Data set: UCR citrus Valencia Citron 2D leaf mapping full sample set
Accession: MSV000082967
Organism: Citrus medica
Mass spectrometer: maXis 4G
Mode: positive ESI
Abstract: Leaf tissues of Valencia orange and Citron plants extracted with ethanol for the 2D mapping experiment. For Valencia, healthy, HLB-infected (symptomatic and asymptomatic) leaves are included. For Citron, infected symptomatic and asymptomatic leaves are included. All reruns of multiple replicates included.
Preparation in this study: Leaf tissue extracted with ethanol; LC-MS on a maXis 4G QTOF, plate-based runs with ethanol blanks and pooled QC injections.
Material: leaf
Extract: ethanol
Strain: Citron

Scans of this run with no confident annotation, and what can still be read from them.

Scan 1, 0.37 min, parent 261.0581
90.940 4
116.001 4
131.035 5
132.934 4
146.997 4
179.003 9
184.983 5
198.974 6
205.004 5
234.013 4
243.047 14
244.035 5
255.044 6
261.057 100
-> Ion formula probably C8H14NaO8+. This scan alone may not settle the call.

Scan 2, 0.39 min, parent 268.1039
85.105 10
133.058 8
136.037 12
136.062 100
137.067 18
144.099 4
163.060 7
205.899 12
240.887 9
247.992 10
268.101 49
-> [M+H]+ of C10H13N5O4; a weak lead is Adenosine, Nc1ncnc2c1ncn2C1OC(CO)C(O)C1O or something close to it. Class: Purine nucleosides. Estimated probability 0.53.
Peak assignments: 136.062 C5H6N5+ (C5H8O4 lost); 163.060 C7H7N4O+ (C3H7NO3 lost); 268.101 C10H14N5O4+ (precursor)
Structure candidates for C10H13N5O4 [M+H]+, most likely first: Adenosine, Nc1ncnc2c1ncn2C1OC(CO)C(O)C1O: 0.37; 2-(6-aminopurin-9-yl)-5-methoxyoxolane-3,4-diol, COC1OC(n2cnc3c(N)ncnc32)C(O)C1O: 0.08; 3-(6-aminopurin-9-yl)-2-(hydroxymethyl)oxolane-3,4-diol, Nc1ncnc2c1ncn2C1(O)C(O)COC1CO: 0.03; none of these: 0.52

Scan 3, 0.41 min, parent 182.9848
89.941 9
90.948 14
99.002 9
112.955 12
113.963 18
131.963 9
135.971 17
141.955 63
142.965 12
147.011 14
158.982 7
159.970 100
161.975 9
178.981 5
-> Reads as inorganic or metal-containing ion. Estimated probability 0.80.

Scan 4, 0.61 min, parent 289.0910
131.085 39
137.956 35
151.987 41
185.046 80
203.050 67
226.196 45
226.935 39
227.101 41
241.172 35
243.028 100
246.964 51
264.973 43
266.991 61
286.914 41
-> No confident formula. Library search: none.

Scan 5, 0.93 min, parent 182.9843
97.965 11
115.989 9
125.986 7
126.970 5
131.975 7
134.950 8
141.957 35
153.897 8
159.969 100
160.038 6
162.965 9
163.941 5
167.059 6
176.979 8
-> Reads as inorganic or metal-containing ion. This scan alone may not settle the call. Estimated probability 0.78.

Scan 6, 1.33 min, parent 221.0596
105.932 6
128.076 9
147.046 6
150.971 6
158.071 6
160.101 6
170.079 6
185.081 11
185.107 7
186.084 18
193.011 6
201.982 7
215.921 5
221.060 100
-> Ion formula C10H10ClN4+; adduct and structure open. This scan alone may not settle the call.

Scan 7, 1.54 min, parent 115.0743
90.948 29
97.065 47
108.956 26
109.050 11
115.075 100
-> Ion formula C6H11O2+; adduct and structure open. This scan alone may not settle the call.

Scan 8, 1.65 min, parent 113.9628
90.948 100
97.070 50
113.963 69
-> Reads as inorganic or metal-containing ion. This scan alone may not settle the call. Estimated probability 0.67.

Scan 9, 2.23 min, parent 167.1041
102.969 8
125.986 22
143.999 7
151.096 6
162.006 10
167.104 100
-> Ion formula probably C6H11N6+. This scan alone may not settle the call.

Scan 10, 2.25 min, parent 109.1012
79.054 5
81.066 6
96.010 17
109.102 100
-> Ion formula probably C8H13+.

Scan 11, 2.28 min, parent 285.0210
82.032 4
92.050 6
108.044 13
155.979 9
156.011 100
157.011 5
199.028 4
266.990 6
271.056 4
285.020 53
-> Tentatively Sulfachloropyridazine, Nc1ccc(S(=O)(=O)Nc2ccc(Cl)nn2)cc1 (C10H9ClN4O2S, [M+H]+). Estimated probability 0.56.
Peak assignments: 92.050 C6H6N+ (C4H4ClN3O2S lost); 108.044 C6H6NO+ (C4H4ClN3OS lost); 156.011 C6H6NO2S+ (C4H4ClN3 lost); 199.028 C6H7N4O2S+ (C4H3Cl lost); 285.020 C10H10ClN4O2S+ (precursor)
Structure candidates for C10H9ClN4O2S [M+H]+, most likely first: Sulfachloropyridazine, Nc1ccc(S(=O)(=O)Nc2ccc(Cl)nn2)cc1: 0.56; Sulfaclozine, Nc1ccc(S(=O)(=O)Nc2cncc(Cl)n2)cc1: 0.36; sulfachlorpyrazine, Nc1ccc(S(=O)(=O)Nc2cnc(Cl)cn2)cc1: 0.04; none of these: 0.04

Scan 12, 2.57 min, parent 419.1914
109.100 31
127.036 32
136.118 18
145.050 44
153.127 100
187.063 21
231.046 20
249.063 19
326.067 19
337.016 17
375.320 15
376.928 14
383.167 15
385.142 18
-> Ion formula probably C19H31O10+. Some main peaks are unassigned, so the spectrum may be mixed.

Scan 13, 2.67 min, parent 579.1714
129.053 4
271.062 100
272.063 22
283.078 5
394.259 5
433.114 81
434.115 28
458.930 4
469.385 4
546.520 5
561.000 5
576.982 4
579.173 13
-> [M+H]+ of C27H30O14; a weak lead is Rhoifolin, CC1OC(OC2C(Oc3cc(O)c4c(=O)cc(-c5ccc(O)cc5)oc4c3)OC(CO)C(O)C2O)C(O)C(O)C1O or something close to it. This scan alone may not settle the call. Estimated probability 0.51.
Peak assignments: 129.053 C6H9O3+; 271.062 C15H11O5+; 283.078 C13H15O7+; 433.114 C21H21O10+ (C6H10O4 lost); 579.173 C27H31O14+ (precursor)
Structure candidates for C27H30O14 [M+H]+, most likely first: Rhoifolin, CC1OC(OC2C(Oc3cc(O)c4c(=O)cc(-c5ccc(O)cc5)oc4c3)OC(CO)C(O)C2O)C(O)C(O)C1O: 0.08; Isorhoifolin, CC1OC(OCC2OC(Oc3cc(O)c4c(=O)cc(-c5ccc(O)cc5)oc4c3)C(O)C(O)C2O)C(O)C(O)C1O: 0.03; CC1OC(OC2C(Oc3c(O)cc4oc(-c5ccccc5)cc(=O)c4c3O)OC(CO)C(O)C2O)C(O)C(O)C1O: 0.03; none of these: 0.86

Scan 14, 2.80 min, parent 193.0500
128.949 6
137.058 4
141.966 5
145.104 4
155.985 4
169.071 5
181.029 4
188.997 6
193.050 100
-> Ion formula probably C10H9O4+.

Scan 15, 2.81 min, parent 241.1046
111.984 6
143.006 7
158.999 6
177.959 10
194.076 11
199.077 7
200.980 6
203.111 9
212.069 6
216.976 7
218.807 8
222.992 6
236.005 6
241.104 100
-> Ion formula probably C10H18NaO5+. This ion alone may not settle the call.

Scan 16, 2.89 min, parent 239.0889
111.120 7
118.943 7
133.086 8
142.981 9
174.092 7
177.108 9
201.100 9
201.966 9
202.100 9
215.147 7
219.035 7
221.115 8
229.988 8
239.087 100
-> Ion formula C10H16NaO5+; adduct and structure open. This ion alone may not settle the call.

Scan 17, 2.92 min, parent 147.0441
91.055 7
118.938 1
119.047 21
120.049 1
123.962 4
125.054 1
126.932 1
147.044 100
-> Ion formula C9H7O2+; adduct and structure open. This scan alone may not settle the call.

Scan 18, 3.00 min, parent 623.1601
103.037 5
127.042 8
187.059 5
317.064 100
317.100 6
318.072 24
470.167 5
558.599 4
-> Likely formula C28H30O16 ([M+H]+, ion C28H31O16+). Estimated probability 0.79.
Peak assignments: 187.059 C8H11O5+; 317.064 C16H13O7+; 317.100 C17H17O6+

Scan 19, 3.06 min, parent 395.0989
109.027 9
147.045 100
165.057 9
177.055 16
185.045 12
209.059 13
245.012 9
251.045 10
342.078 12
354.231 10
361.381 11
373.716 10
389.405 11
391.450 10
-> Likely formula C18H20O11 ([M+H-H2O]+, ion C18H19O10+). This scan alone may not settle the call. Estimated probability 0.77.
Peak assignments: 109.027 C6H5O2+; 147.045 C9H7O2+; 177.055 C10H9O3+; 185.045 C8H9O5+; 209.059 C14H9O2+ (C4H10O8 lost)

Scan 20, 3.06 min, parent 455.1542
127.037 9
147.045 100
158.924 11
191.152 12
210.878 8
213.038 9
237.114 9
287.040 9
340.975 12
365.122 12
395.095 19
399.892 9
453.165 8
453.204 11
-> Likely formula C21H26O11 ([M+H]+, ion C21H27O11+). Class: Cinnamic acids and derivatives. This scan alone may not settle the call. Estimated probability 0.91.
Peak assignments: 147.045 C9H7O2+; 213.038 C9H9O6+; 287.040 C11H11O9+ (C10H16O2 lost); 365.122 C18H21O8+ (C3H6O3 lost); 395.095 C18H19O10+ (C3H8O lost)

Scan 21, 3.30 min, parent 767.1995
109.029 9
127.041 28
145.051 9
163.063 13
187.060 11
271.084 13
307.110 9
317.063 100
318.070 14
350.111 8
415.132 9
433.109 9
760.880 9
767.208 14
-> Ion formula probably C34H39O20+. Estimated probability 0.74.
Peak assignments: 109.029 C6H5O2+; 187.060 C8H11O5+; 307.110 C23H15O+; 317.063 C16H13O7+; 415.132 C29H19O3+; 433.109 C21H21O10+; 767.208 C34H39O20+ (precursor)

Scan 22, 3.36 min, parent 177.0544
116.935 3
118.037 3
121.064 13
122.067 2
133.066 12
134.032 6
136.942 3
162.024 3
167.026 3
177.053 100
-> Ion formula C10H9O3+; adduct and structure open. This scan alone may not settle the call.

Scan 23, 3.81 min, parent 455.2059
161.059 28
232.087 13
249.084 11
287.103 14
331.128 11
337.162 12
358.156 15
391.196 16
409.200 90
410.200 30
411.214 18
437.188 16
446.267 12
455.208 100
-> Ion formula probably C26H31O7+.

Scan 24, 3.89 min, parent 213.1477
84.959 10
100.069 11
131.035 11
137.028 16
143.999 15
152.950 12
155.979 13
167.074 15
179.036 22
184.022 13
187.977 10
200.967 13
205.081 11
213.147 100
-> Ion formula probably C12H21O3+. This scan alone may not settle the call. Some main peaks are unassigned, so the spectrum may be mixed.

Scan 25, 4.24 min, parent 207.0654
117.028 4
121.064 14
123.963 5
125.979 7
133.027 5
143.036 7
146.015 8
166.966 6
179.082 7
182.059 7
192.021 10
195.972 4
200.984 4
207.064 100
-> Ion formula C11H11O4+; adduct and structure open. This scan alone may not settle the call.

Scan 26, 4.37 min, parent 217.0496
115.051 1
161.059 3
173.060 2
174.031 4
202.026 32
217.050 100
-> [M+H]+ of C12H8O4; a weak lead is Isobergaptene, COc1cc2occc2c2oc(=O)ccc12 or something close to it. This scan alone may not settle the call. Estimated probability 0.62.
Peak assignments: 161.059 C10H9O2+ (C2O2 lost); 173.060 C11H9O2+ (CO2 lost); 217.050 C12H9O4+ (precursor)
Structure candidates for C12H8O4 [M+H]+, most likely first: Bergapten, COc1c2ccoc2cc2oc(=O)ccc12: 0.30; 2-methoxyfuro[3,2-g]chromen-5-one, COc1cc2cc3c(=O)ccoc3cc2o1: 0.05; 4-methoxyfuro[2,3-f]chromen-7-one, COc1cc2oc(=O)ccc2c2occc12: 0.04; Isobergaptene, COc1cc2occc2c2oc(=O)ccc12: 0.03; 2-methoxyfuro[3,2-g]chromen-7-one, COc1cc2cc3ccc(=O)oc3cc2o1: 0.03; none of these: 0.55

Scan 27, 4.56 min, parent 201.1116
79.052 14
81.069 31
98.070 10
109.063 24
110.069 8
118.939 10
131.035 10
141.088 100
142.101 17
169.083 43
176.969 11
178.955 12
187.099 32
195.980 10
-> Ion formula C10H17O4+; adduct and structure open. This scan alone may not settle the call. Some main peaks are unassigned, so the spectrum may be mixed.

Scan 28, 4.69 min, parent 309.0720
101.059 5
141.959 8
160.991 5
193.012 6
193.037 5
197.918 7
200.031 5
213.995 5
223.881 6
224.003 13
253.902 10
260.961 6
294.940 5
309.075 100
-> Ion formula probably C16H14NaO5+. This scan alone may not settle the call.

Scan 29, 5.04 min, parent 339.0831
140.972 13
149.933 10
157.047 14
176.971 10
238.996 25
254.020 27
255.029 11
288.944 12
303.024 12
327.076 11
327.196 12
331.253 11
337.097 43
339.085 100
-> Ion formula probably C17H16NaO6+.
